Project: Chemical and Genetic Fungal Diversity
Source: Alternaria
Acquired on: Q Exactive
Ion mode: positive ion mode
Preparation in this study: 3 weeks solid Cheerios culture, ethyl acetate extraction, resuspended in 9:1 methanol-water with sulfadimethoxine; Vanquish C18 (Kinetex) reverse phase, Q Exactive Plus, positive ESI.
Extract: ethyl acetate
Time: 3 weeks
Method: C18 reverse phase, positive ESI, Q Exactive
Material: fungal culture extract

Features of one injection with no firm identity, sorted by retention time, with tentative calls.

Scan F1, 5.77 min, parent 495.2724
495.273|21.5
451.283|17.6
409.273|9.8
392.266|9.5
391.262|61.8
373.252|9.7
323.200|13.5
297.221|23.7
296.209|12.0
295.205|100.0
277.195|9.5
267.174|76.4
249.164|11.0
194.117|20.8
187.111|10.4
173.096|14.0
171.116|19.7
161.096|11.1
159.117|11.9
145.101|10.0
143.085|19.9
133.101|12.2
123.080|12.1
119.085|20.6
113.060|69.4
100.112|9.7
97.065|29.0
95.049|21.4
Neutral losses: CO2 to 451.283. Ranked ion formulas (unconfirmed): C30H39O6+ (score 0.75, explains 92%); C22H43N2O8S+ (score 0.19, explains 100%). If C30H39O6+: assigned ions: 451.283 C29H39O4+, 409.273 C27H37O3+, 391.262 C27H35O2+, 373.252 C27H33O+, 323.200 C22H27O2+, 297.221 C21H29O+, 295.205 C21H27O+, 277.195 C21H25+, 267.174 C19H23O+, 249.164 C19H21+, 187.111 C13H15O+, 173.096 C12H13O+, 171.116 C13H15+, 161.096 C11H13O+, 159.117 C12H15+, 145.101 C11H13+, 143.085 C11H11+, 133.101 C10H13+, 123.080 C8H11O+, 119.085 C9H11+, 113.060 C6H9O2+, 97.065 C6H9O+, 95.049 C6H7O+. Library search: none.

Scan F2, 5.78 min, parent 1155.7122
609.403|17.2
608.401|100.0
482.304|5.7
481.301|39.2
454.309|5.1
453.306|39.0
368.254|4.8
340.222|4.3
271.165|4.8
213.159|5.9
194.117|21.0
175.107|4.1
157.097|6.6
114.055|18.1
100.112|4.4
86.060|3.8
Low-mass fragments fit 157.097 C7H13N2O2+, 114.055 C5H8NO2+. No confident formula. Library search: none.

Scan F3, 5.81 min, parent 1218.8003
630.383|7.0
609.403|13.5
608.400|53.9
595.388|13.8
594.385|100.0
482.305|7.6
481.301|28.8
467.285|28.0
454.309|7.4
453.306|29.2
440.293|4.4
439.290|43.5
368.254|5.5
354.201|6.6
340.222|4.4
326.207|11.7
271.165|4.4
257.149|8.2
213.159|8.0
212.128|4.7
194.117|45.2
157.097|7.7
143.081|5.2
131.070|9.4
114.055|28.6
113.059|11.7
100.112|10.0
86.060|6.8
Low-mass fragments fit 157.097 C7H13N2O2+, 143.081 C6H11N2O2+, 131.070 C6H11O3+, 114.055 C5H8NO2+, 113.059 C6H9O2+, 100.112 C6H14N+, 86.060 C4H8NO+. No confident formula. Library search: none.

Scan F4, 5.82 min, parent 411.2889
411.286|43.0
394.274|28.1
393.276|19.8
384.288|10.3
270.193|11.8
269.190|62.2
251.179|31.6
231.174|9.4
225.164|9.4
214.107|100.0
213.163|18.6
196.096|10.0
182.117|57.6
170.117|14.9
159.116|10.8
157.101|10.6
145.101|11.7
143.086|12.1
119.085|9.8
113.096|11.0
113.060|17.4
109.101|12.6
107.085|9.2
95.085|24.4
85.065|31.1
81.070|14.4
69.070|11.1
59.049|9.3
Composition C27H39O3+; not identified further. Likely class: Steroids and steroid derivatives. A better scan would help confirm this. (p = 0.98).
Peak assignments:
  59.049: C3H7O+
  69.070: C5H9+
  81.070: C6H9+
  85.065: C5H9O+
  95.085: C7H11+
  107.085: C8H11+
  109.101: C8H13+
  113.060: C6H9O2+
  113.096: C7H13O+
  119.085: C9H11+
  143.086: C11H11+
  145.101: C11H13+
  157.101: C12H13+
  159.116: C12H15+
  213.163: C16H21+
  225.164: C17H21+
  231.174: C16H23O+
  251.179: C19H23+
  269.190: C19H25O+
  411.286: C27H39O3+ precursor

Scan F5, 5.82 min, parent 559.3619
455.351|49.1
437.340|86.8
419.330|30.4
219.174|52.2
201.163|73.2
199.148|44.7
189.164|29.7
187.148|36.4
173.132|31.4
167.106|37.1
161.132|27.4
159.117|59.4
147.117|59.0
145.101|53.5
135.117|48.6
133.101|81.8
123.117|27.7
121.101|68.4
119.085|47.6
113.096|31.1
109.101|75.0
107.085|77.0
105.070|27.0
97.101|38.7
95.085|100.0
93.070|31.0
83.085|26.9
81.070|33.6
Tentative composition C33H51O7+. (p = 0.57).
Peak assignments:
  81.070: C6H9+
  83.085: C6H11+
  93.070: C7H9+
  95.085: C7H11+
  97.101: C7H13+
  105.070: C8H9+
  107.085: C8H11+
  109.101: C8H13+
  113.096: C7H13O+
  119.085: C9H11+
  121.101: C9H13+
  123.117: C9H15+
  133.101: C10H13+
  135.117: C10H15+
  145.101: C11H13+
  147.117: C11H15+
  159.117: C12H15+
  161.132: C12H17+
  167.106: C10H15O2+
  173.132: C13H17+
  187.148: C14H19+
  189.164: C14H21+
  199.148: C15H19+
  201.163: C15H21+
  219.174: C15H23O+
  419.330: C30H43O+
  437.340: C30H45O2+
  455.351: C30H47O3+

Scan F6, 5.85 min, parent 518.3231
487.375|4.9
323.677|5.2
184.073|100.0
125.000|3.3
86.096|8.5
Likely formula C26H48NO7P ([M+H]+, ion C26H49NO7P+). Likely class: Glycerophospholipids. (p = 0.76).
Peak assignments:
  86.096: C5H12N+
  184.073: C5H15NO4P+

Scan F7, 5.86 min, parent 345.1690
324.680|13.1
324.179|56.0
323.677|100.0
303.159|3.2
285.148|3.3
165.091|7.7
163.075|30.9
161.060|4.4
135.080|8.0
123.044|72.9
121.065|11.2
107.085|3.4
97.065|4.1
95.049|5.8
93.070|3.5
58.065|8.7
Composition C20H25O5+; not identified further. Much of the strong signal is not assigned to this ion.

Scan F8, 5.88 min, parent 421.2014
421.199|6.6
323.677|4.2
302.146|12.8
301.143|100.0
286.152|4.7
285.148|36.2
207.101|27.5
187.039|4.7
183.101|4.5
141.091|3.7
Tentative composition C26H29O5+. (p = 0.68).
Peak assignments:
  183.101: C10H15O3+
  187.039: C11H7O3+
  207.101: C12H15O3+
  285.148: C18H21O3+
  301.143: C18H21O4+
  421.199: C26H29O5+ precursor

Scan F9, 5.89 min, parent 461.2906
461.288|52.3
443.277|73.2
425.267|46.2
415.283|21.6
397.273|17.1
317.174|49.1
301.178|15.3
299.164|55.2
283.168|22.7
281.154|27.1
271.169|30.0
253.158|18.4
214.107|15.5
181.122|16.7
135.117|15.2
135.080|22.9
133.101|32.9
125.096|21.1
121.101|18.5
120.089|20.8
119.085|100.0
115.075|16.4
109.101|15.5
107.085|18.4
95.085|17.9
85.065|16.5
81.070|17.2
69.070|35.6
Tentative composition C27H41O6+. A better scan would help confirm this. (p = 0.76).
Peak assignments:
  69.070: C5H9+
  81.070: C6H9+
  85.065: C5H9O+
  95.085: C7H11+
  107.085: C8H11+
  109.101: C8H13+
  115.075: C6H11O2+
  119.085: C9H11+
  121.101: C9H13+
  125.096: C8H13O+
  133.101: C10H13+
  135.080: C9H11O+
  135.117: C10H15+
  181.122: C11H17O2+
  253.158: C18H21O+
  271.169: C18H23O2+
  283.168: C19H23O2+
  299.164: C19H23O3+
  301.178: C19H25O3+
  317.174: C19H25O4+
  397.273: C26H37O3+ (loss of CH2O2 + H2O)
  415.283: C26H39O4+ (loss of CH2O2)
  425.267: C27H37O4+ (loss of 2 H2O)
  443.277: C27H39O5+ (loss of H2O)
  461.288: C27H41O6+ precursor

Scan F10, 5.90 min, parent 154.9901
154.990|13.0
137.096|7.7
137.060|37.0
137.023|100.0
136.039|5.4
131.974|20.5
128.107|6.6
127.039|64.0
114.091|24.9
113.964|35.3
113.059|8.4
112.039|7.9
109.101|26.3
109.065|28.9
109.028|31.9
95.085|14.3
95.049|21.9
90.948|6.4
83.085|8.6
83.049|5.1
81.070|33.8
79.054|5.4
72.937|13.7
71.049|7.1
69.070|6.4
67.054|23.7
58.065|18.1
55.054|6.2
Likely iron adduct ion: FeC4H7N2O+. A better scan would help confirm this. (p = 0.91)

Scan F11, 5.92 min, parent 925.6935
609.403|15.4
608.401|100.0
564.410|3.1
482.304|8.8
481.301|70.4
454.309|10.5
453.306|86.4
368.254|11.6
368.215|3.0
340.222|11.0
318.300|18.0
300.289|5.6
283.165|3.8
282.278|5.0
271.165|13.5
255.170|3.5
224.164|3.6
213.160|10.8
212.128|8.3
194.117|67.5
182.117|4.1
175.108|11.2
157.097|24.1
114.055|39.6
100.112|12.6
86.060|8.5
Low-mass fragments fit 157.097 C7H13N2O2+, 114.055 C5H8NO2+, 100.112 C6H14N+, 86.060 C4H8NO+. No confident formula. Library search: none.

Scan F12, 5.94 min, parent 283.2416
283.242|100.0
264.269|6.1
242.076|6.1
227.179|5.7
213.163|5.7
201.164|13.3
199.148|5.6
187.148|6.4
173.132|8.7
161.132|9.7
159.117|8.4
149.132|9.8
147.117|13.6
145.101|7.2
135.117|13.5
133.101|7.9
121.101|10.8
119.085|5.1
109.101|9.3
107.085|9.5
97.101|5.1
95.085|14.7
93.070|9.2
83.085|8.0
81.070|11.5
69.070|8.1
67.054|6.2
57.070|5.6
Neutral losses: C4H8 to 227.179. Low-mass fragments fit 173.132 C13H17+, 161.132 C12H17+, 159.117 C12H15+, 149.132 C11H17+, 147.117 C11H15+, 145.101 C11H13+, 135.117 C10H15+, 133.101 C10H13+, 121.101 C9H13+, 119.085 C9H11+, 109.101 C8H13+, 107.085 C8H11+, 97.101 C7H13+, 95.085 C7H11+, 93.070 C7H9+, 83.085 C6H11+, 81.070 C6H9+, 69.070 C5H9+, 67.054 C5H7+, 57.070 C4H9+. No confident formula. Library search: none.

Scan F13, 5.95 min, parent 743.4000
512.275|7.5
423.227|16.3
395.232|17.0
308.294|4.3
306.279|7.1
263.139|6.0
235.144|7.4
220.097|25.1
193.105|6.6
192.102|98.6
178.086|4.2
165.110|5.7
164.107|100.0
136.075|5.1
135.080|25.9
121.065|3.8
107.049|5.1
Tentative composition C42H55N4O8+. (p = 0.78).
Peak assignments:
  107.049: C7H7O+
  135.080: C9H11O+
  136.075: C8H10NO+
  164.107: C10H14NO+
  178.086: C10H12NO2+
  192.102: C11H14NO2+
  220.097: C12H14NO3+
  235.144: C13H19N2O2+
  263.139: C14H19N2O3+
  306.279: C20H36NO+
  308.294: C20H38NO+
  395.232: C24H31N2O3+
  423.227: C25H31N2O4+
  512.275: C28H38N3O6+

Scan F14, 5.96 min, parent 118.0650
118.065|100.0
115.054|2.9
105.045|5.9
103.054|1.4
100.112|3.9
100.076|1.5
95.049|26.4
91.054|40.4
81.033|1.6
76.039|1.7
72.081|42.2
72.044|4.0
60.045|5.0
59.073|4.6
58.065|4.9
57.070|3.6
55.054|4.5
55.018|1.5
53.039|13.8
Tentative composition C8H8N+.

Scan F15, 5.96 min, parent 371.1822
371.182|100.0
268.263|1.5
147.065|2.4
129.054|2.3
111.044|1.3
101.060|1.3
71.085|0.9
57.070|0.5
Likely formula C20H28O5 ([M+Na]+, ion C20H28NaO5+). A better scan would help confirm this. (p = 0.84).
Peak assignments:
  57.070: C4H9+
  71.085: C5H11+
  101.060: C5H9O2+
  111.044: C6H7O2+
  129.054: C6H9O3+
  147.065: C6H11O4+
  371.182: C20H28NaO5+ precursor

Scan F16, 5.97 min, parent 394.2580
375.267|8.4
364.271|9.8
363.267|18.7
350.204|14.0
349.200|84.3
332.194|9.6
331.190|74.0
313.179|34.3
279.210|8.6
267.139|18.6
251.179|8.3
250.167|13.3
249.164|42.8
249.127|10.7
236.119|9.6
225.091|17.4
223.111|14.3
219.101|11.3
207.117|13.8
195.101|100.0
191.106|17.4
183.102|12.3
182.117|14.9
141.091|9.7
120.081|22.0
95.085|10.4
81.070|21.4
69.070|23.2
Tentative composition C22H36NO5+. (p = 0.84).
Peak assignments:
  69.070: C5H9+
  81.070: C6H9+
  95.085: C7H11+
  141.091: C8H13O2+
  182.117: C10H16NO2+
  183.102: C10H15O3+
  191.106: C12H15O2+
  195.101: C11H15O3+
  207.117: C16H15+
  219.101: C13H15O3+
  249.164: C19H21+
  251.179: C19H23+
  279.210: C21H27+
  313.179: C20H25O3+ (loss of C2H11NO2)
  331.190: C20H27O4+ (loss of C2H9NO)
  349.200: C20H29O5+ (loss of C2H7N)

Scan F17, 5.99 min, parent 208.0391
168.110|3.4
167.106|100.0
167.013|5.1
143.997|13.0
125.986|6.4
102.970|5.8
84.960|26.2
Likely calcium adduct ion: CaC7H10N3O2+. (p = 0.53)

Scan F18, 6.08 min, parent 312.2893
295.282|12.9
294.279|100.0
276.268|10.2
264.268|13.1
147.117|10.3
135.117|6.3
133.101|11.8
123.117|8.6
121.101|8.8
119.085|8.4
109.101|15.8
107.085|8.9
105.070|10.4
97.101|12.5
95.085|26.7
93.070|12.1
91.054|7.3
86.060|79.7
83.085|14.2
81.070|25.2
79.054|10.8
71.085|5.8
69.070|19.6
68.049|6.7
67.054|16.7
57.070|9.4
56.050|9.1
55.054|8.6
A weak lead: SPB 19:2;O2, C19H37NO2, [M+H]+. (p = 0.88).
Peak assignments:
  55.054: C4H7+
  56.050: C3H6N+
  57.070: C4H9+
  67.054: C5H7+
  68.049: C4H6N+
  69.070: C5H9+
  71.085: C5H11+
  79.054: C6H7+
  81.070: C6H9+
  83.085: C6H11+
  86.060: C4H8NO+
  91.054: C7H7+
  93.070: C7H9+
  95.085: C7H11+
  97.101: C7H13+
  105.070: C8H9+
  107.085: C8H11+
  109.101: C8H13+
  119.085: C9H11+
  121.101: C9H13+
  123.117: C9H15+
  133.101: C10H13+
  135.117: C10H15+
  147.117: C11H15+
  264.268: C18H34N+ (loss of CH4O2)
  276.268: C19H34N+ (loss of 2 H2O)
  294.279: C19H36NO+ (loss of H2O)

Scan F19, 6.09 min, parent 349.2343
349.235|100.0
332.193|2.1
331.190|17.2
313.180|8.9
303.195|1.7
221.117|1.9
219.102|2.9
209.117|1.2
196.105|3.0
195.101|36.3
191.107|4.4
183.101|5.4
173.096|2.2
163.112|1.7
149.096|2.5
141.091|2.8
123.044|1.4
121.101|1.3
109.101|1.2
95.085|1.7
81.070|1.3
Tentative composition C19H34NaO4+. (p = 0.56).
Peak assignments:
  95.085: C7H11+
  141.091: C8H13O2+
  149.096: C10H13O+
  163.112: C11H15O+
  173.096: C12H13O+
  183.101: C10H15O3+
  191.107: C12H15O2+
  195.101: C11H15O3+
  349.235: C19H34NaO4+ precursor
